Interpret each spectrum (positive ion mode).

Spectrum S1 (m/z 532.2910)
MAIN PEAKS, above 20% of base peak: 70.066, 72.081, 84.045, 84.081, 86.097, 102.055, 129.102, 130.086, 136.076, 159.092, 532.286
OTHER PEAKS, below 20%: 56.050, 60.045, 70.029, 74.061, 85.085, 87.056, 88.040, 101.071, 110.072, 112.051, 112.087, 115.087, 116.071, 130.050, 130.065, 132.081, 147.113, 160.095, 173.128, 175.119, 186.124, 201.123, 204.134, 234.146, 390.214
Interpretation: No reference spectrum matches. No confident formula. Low-mass fragments fit 159.092 C10H11N2+, 147.113 C6H15N2O2+, 132.081 C9H10N+, 130.065 C9H8N+, 130.050 C5H8NO3+, 116.071 C5H10NO2+, 115.087 C5H11N2O+, 112.087 C5H10N3+, 112.051 C4H6N3O+, 110.072 C5H8N3+, 102.055 C4H8NO2+, 101.071 C4H9N2O+, 88.040 C3H6NO2+, 87.056 C3H7N2O+, 86.097 C5H12N+, 84.081 C5H10N+, 84.045 C4H6NO+, 74.061 C3H8NO+, 72.081 C4H10N+, 70.066 C4H8N+, 70.029 C3H4NO+, 60.045 C2H6NO+, 56.050 C3H6N+. Possible markers: 159.092 (tryptophan immonium), 110.072 (histidine immonium), 86.097 (leucine or isoleucine immonium). RT 76 s.

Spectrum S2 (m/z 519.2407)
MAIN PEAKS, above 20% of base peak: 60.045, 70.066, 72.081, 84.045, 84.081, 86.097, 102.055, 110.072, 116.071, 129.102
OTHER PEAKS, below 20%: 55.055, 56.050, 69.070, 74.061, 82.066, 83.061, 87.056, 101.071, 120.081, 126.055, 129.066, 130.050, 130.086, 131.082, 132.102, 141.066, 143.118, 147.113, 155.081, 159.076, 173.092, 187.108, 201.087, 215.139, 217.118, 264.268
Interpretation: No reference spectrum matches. Candidate ion formulas, none certain: C19H39N2O14+ 0.24. Low-mass fragments fit 173.092 C7H13N2O3+, 159.076 C6H11N2O3+, 147.113 C6H15N2O2+, 141.066 C6H9N2O2+, 131.082 C5H11N2O2+, 130.050 C5H8NO3+, 129.066 C5H9N2O2+, 120.081 C8H10N+, 116.071 C5H10NO2+, 110.072 C5H8N3+, 102.055 C4H8NO2+, 101.071 C4H9N2O+, 87.056 C3H7N2O+, 86.097 C5H12N+, 84.081 C5H10N+, 84.045 C4H6NO+, 83.061 C4H7N2+, 82.066 C5H8N+, 74.061 C3H8NO+, 72.081 C4H10N+, 70.066 C4H8N+, 69.070 C5H9+, 60.045 C2H6NO+, 56.050 C3H6N+, 55.055 C4H7+. Possible markers: 110.072 (histidine immonium), 86.097 (leucine or isoleucine immonium), 84.081 (lysine or pipecolate immonium). RT 77 s.

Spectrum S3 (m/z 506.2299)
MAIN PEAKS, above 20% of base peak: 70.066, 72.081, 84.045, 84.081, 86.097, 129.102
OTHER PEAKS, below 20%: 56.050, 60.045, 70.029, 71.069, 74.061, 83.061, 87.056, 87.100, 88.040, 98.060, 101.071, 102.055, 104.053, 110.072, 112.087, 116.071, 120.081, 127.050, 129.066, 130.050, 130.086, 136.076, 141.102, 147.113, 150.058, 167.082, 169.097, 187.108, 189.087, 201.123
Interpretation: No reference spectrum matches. No confident formula. Low-mass fragments fit 136.076 C8H10NO+, 120.081 C8H10N+, 116.071 C5H10NO2+, 110.072 C5H8N3+, 102.055 C4H8NO2+, 101.071 C4H9N2O+, 86.097 C5H12N+, 84.081 C5H10N+, 84.045 C4H6NO+, 74.061 C3H8NO+, 72.081 C4H10N+, 70.066 C4H8N+, 60.045 C2H6NO+, 56.050 C3H6N+. Possible markers: 110.072 (histidine immonium), 86.097 (leucine or isoleucine immonium), 84.081 (lysine or pipecolate immonium). RT 82 s.

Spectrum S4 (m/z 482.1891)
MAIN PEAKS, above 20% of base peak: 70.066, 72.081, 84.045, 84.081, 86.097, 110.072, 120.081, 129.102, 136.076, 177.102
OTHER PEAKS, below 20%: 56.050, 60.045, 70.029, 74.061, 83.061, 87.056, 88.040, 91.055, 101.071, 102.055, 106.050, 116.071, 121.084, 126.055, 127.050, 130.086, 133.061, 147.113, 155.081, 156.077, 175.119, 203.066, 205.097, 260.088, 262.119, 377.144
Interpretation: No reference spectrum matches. No confident formula. Low-mass fragments fit 156.077 C6H10N3O2+, 147.113 C6H15N2O2+, 127.050 C5H7N2O2+, 120.081 C8H10N+, 116.071 C5H10NO2+, 110.072 C5H8N3+, 106.050 C3H8NO3+, 102.055 C4H8NO2+, 101.071 C4H9N2O+, 91.055 C7H7+, 88.040 C3H6NO2+, 87.056 C3H7N2O+, 86.097 C5H12N+, 84.081 C5H10N+, 84.045 C4H6NO+, 83.061 C4H7N2+, 74.061 C3H8NO+, 72.081 C4H10N+, 70.066 C4H8N+, 70.029 C3H4NO+, 60.045 C2H6NO+, 56.050 C3H6N+. Possible markers: 120.081 (phenylalanine immonium), 110.072 (histidine immonium), 86.097 (leucine or isoleucine immonium). RT 85 s.

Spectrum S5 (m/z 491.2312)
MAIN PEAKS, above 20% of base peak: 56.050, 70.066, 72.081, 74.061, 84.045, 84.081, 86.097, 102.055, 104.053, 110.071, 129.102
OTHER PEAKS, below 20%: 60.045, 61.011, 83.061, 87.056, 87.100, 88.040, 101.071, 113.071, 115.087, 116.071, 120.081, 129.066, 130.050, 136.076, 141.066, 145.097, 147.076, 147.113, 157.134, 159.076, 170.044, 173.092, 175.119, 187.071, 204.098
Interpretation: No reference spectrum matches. No confident formula. Low-mass fragments fit 173.092 C7H13N2O3+, 159.076 C6H11N2O3+, 147.113 C6H15N2O2+, 147.076 C5H11N2O3+, 145.097 C6H13N2O2+, 141.066 C6H9N2O2+, 130.050 C5H8NO3+, 129.066 C5H9N2O2+, 120.081 C8H10N+, 116.071 C5H10NO2+, 115.087 C5H11N2O+, 113.071 C5H9N2O+, 110.071 C5H8N3+, 102.055 C4H8NO2+, 101.071 C4H9N2O+, 88.040 C3H6NO2+, 87.056 C3H7N2O+, 86.097 C5H12N+, 84.081 C5H10N+, 84.045 C4H6NO+, 83.061 C4H7N2+, 74.061 C3H8NO+, 72.081 C4H10N+, 70.066 C4H8N+, 60.045 C2H6NO+, 56.050 C3H6N+. Possible markers: 110.071 (histidine immonium), 86.097 (leucine or isoleucine immonium), 84.081 (lysine or pipecolate immonium). RT 87 s.

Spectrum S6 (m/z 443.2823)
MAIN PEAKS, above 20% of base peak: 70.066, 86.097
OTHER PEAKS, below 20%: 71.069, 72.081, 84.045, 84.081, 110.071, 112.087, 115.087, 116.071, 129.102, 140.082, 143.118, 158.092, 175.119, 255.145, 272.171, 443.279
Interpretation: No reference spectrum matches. No confident formula. Low-mass fragments fit 158.092 C6H12N3O2+, 140.082 C6H10N3O+, 116.071 C5H10NO2+, 115.087 C5H11N2O+, 110.071 C5H8N3+, 86.097 C5H12N+, 84.081 C5H10N+, 84.045 C4H6NO+, 72.081 C4H10N+, 70.066 C4H8N+. Possible markers: 86.097 (leucine or isoleucine immonium), 70.066 (proline immonium). RT 91 s.

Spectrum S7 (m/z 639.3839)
MAIN PEAKS, above 20% of base peak: 70.066 [C4H8N+], 84.081 [C5H10N+], 141.102 [C7H13N2O+], 639.384 [precursor]
OTHER PEAKS, below 20%: 60.045, 71.069, 72.081 [C4H10N+], 84.045 [C4H6NO+], 86.097 [C5H12N+], 102.055 [C4H8NO2+], 110.071 [C5H8N3+], 120.081 [C8H10N+], 129.102 [C6H13N2O+], 130.086 [C6H12NO2+], 136.075 [C8H10NO+], 147.113 [C6H15N2O2+], 169.097 [C8H13N2O2+], 183.149 [C10H19N2O+], 244.165, 264.170, 396.224 [C18H30N5O5+]
Interpretation: Tentatively CC(C)CC(NC(=O)C1CCCN1C(=O)C(C)N)C(=O)NC(CC(N)=O)C(=O)N1CCCC1C(=O)NC(CCCCN)C(=O)O or a related isomer (C29H50N8O8, [M+H]+). Likely class: Peptidomimetics. Estimated probability 0.52. RT 95 s.
Candidates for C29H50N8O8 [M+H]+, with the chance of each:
  CC(C)CC(NC(=O)C1CCCN1C(=O)C(C)N)C(=O)NC(CC(N)=O)C(=O)N1CCCC1C(=O)NC(CCCCN)C(=O)O, p=0.35
  other, p=0.65

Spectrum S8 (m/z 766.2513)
MAIN PEAKS, above 20% of base peak: 70.066 [C4H8N+], 84.045 [C4H6NO+], 84.081 [C5H10N+], 86.097 [C5H12N+], 88.040 [C3H6NO2+], 143.118 [C7H15N2O+]
OTHER PEAKS, below 20%: 56.050, 60.045 [C2H6NO+], 70.029 [C3H4NO+], 70.949, 72.081 [C4H10N+], 87.056 [C3H7N2O+], 98.024, 99.056 [C4H7N2O+], 100.022 [C4H6NS+], 102.055 [C4H8NO2+], 110.023 [C5H4NO2+], 116.071 [C5H10NO2+], 122.027 [C3H8NO2S+], 127.050 [C5H7N2O2+], 129.102 [C6H13N2O+], 136.076 [C8H10NO+], 139.050 [C6H7N2O2+], 144.065, 172.072 [C6H10N3O3+], 179.046, 184.072 [C7H10N3O3+], 185.056 [C7H9N2O4+], 196.072, 213.124, 224.067, 225.049, 259.103, 338.047, 749.219, 766.245 [precursor]
Interpretation: C27H44N9O13S2+; most likely C27H43N9O13S2 as [M+H]+. No structure assigned. Estimated probability 0.82. RT 100 s.

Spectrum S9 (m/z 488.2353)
MAIN PEAKS, above 20% of base peak: 70.066 [C4H8N+], 72.081 [C4H10N+], 84.045 [C4H6NO+], 84.081 [C5H10N+], 86.097 [C5H12N+], 129.102 [C6H13N2O+], 215.139
OTHER PEAKS, below 20%: 56.050 [C3H6N+], 60.045 [C2H6NO+], 71.069, 74.061 [C3H8NO+], 83.061, 85.085, 87.056 [C3H7N2O+], 88.040, 101.071 [C4H9N2O+], 102.055 [C4H8NO2+], 110.071 [C5H8N3+], 112.087, 115.050, 115.086 [C5H11N2O+], 116.071 [C5H10NO2+], 120.081, 130.050, 130.086 [C6H12NO2+], 141.066, 141.102, 147.076, 147.112, 157.097, 159.077, 175.119, 185.092, 187.108, 304.150
Interpretation: C20H34N5O9+; most likely C20H33N5O9 as [M+H]+. No structure assigned. Estimated probability 0.75. RT 100 s.

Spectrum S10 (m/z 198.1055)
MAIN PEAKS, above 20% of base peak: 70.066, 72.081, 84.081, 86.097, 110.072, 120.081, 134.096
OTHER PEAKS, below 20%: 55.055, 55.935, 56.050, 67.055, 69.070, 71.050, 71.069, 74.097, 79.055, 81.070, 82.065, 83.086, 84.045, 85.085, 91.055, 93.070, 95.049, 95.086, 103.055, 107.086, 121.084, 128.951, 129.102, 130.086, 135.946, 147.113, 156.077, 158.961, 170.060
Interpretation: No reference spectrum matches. No confident formula. Low-mass fragments fit 134.096 C9H12N+, 120.081 C8H10N+, 110.072 C5H8N3+, 107.086 C8H11+, 95.086 C7H11+, 93.070 C7H9+, 91.055 C7H7+, 86.097 C5H12N+, 84.081 C5H10N+, 83.086 C6H11+, 82.065 C5H8N+, 81.070 C6H9+, 79.055 C6H7+, 72.081 C4H10N+, 70.066 C4H8N+, 69.070 C5H9+, 67.055 C5H7+, 56.050 C3H6N+, 55.055 C4H7+. Possible markers: 120.081 (phenylalanine immonium), 110.072 (histidine immonium), 86.097 (leucine or isoleucine immonium). RT 119 s.

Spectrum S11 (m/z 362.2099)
MAIN PEAKS, above 20% of base peak: 70.066 [C4H8N+], 72.081 [C4H10N+], 86.097 [C5H12N+], 120.081 [C8H10N+]
OTHER PEAKS, below 20%: 55.055, 56.050 [C3H6N+], 71.069, 84.045, 84.081 [C5H10N+], 87.100, 104.053, 110.071 [C5H8N3+], 116.071 [C5H10NO2+], 129.102 [C6H13N2O+], 169.133 [C9H17N2O+ (C10H11NO3 lost)], 197.128 [C10H17N2O2+ (C9H11NO2 lost)], 201.123, 203.121, 215.139 [C10H19N2O3+ (C9H9NO lost)], 231.116, 263.139 [C14H19N2O3+ (C5H9NO lost)], 362.207 [precursor]
Interpretation: C19H28N3O4+; most likely C19H27N3O4 as [M+H]+. No structure assigned. Estimated probability 0.78. RT 138 s.
Candidates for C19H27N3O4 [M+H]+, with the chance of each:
  Pro-Phe-Val, CC(C)C(NC(=O)C(Cc1ccccc1)NC(=O)C1CCCN1)C(=O)O, p=0.09
  Phe-Pro-Val, CC(C)C(NC(=O)C1CCCN1C(=O)C(N)Cc1ccccc1)C(=O)O, p=0.03
  other, p=0.88

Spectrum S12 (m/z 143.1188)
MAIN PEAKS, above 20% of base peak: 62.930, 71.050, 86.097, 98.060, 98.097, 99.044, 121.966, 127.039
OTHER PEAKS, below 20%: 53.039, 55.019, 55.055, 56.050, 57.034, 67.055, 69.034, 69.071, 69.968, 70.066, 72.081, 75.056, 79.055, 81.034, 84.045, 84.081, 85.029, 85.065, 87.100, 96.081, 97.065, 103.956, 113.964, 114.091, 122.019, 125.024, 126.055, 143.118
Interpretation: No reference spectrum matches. No confident formula. Neutral losses: CH3NO to 98.097, C2H7N to 98.060, C3H9N to 84.045, C5H8 to 75.056. Low-mass fragments fit 98.097 C6H12N+, 98.060 C5H8NO+, 96.081 C6H10N+, 86.097 C5H12N+, 84.081 C5H10N+, 84.045 C4H6NO+, 75.056 C2H7N2O+, 72.081 C4H10N+, 71.050 C4H7O+, 70.066 C4H8N+, 69.071 C5H9+, 57.034 C3H5O+, 56.050 C3H6N+, 55.019 C3H3O+, 53.039 C4H5+. Possible markers: 86.097 (leucine or isoleucine immonium), 84.045 (glutamate or glutamine fragment), 70.066 (proline immonium). RT 139 s.

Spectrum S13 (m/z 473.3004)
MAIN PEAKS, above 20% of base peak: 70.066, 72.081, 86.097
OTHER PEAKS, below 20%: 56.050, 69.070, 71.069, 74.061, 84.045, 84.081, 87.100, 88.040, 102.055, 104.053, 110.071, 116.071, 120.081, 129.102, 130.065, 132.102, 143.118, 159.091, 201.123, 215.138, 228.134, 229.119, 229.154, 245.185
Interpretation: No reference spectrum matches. Candidate ion formulas, none certain: C27H41N2O5+ 0.33. Low-mass fragments fit 159.091 C10H11N2+, 120.081 C8H10N+, 116.071 C5H10NO2+, 110.071 C5H8N3+, 102.055 C4H8NO2+, 86.097 C5H12N+, 84.081 C5H10N+, 84.045 C4H6NO+, 72.081 C4H10N+, 70.066 C4H8N+. Possible markers: 86.097 (leucine or isoleucine immonium), 84.081 (lysine or pipecolate immonium), 70.066 (proline immonium). RT 143 s.

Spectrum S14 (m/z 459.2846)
MAIN PEAKS, above 20% of base peak: 70.066 [C4H8N+], 72.081 [C4H10N+], 86.097 [C5H12N+]
OTHER PEAKS, below 20%: 55.055 [C4H7+], 56.050 [C3H6N+], 60.045 [C2H6NO+], 69.070 [C5H9+], 74.061 [C3H8NO+], 84.045 [C4H6NO+], 84.081 [C5H10N+], 87.056, 87.100, 88.040 [C3H6NO2+], 102.055 [C4H8NO2+], 104.053, 110.071 [C5H8N3+], 116.071 [C5H10NO2+], 120.081 [C8H10N+], 129.102 [C6H13N2O+], 130.065, 132.102 [C6H14NO2+], 136.076 [C8H10NO+], 143.118, 159.091, 169.133, 187.108, 197.129 [C10H17N2O2+], 199.180, 201.123 [C9H17N2O3+], 215.103, 215.139, 233.149, 245.186 [C12H25N2O3+]
Interpretation: Best ion formula, uncertain: C21H39N4O7+. Estimated probability 0.70. RT 143 s.

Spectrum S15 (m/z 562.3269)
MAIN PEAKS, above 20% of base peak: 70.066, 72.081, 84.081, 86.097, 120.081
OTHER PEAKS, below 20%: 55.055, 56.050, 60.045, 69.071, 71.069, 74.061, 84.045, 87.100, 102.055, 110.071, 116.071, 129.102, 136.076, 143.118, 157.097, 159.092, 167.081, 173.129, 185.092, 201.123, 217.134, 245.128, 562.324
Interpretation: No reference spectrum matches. Candidate ion formulas, none certain: C33H44N3O5+ 0.13. Low-mass fragments fit 159.092 C10H11N2+, 120.081 C8H10N+, 116.071 C5H10NO2+, 110.071 C5H8N3+, 102.055 C4H8NO2+, 86.097 C5H12N+, 84.081 C5H10N+, 84.045 C4H6NO+, 72.081 C4H10N+, 70.066 C4H8N+, 56.050 C3H6N+. Possible markers: 120.081 (phenylalanine immonium), 86.097 (leucine or isoleucine immonium), 84.081 (lysine or pipecolate immonium). RT 144 s.

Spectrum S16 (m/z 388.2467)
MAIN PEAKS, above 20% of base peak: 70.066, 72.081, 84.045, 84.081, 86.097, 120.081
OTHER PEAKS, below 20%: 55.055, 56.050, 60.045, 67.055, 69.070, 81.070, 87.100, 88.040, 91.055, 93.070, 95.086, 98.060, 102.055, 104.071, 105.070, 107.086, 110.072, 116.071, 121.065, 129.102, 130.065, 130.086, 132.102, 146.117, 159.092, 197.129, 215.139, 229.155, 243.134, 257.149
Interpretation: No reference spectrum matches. No confident formula. Low-mass fragments fit 120.081 C8H10N+, 116.071 C5H10NO2+, 110.072 C5H8N3+, 102.055 C4H8NO2+, 91.055 C7H7+, 86.097 C5H12N+, 84.081 C5H10N+, 84.045 C4H6NO+, 81.070 C6H9+, 72.081 C4H10N+, 70.066 C4H8N+, 69.070 C5H9+, 60.045 C2H6NO+, 56.050 C3H6N+, 55.055 C4H7+. Possible markers: 120.081 (phenylalanine immonium), 86.097 (leucine or isoleucine immonium), 84.081 (lysine or pipecolate immonium). RT 146 s.

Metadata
Species: Mus musculus
Instrument: Q Exactive Plus
Study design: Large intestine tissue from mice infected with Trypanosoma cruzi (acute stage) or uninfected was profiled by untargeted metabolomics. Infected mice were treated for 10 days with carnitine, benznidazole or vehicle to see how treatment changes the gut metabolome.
Time: 10 days of treatment
Treatment: vehicle
Material: large intestine tissue
Intestine segment position: B
Health: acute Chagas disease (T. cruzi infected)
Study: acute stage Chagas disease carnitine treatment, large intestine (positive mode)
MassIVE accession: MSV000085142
